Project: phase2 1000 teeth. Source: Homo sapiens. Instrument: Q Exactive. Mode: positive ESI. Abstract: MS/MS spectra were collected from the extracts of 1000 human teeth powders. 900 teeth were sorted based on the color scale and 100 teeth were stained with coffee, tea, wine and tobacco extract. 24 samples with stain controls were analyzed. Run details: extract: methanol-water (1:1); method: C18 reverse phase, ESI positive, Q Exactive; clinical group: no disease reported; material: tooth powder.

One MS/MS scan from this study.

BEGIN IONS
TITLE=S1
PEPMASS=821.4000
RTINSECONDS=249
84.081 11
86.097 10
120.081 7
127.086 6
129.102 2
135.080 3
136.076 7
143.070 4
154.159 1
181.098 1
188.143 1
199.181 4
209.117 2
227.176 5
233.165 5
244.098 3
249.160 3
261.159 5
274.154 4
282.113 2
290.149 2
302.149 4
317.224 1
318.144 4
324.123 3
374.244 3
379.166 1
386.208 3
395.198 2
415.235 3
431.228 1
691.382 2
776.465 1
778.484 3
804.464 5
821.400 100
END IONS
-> Fragments with one fitting formula: 154.159 C10H20N+, 143.070 C7H11O3+, 136.076 C8H10NO+, 135.080 C9H11O+, 129.102 C6H13N2O+, 127.086 C6H11N2O+, 120.081 C8H10N+, 86.097 C5H12N+, 84.081 C5H10N+. Often a marker: 136.076 (tyrosine immonium), 120.081 (phenylalanine immonium), 86.097 (leucine or isoleucine immonium); isomers are possible.
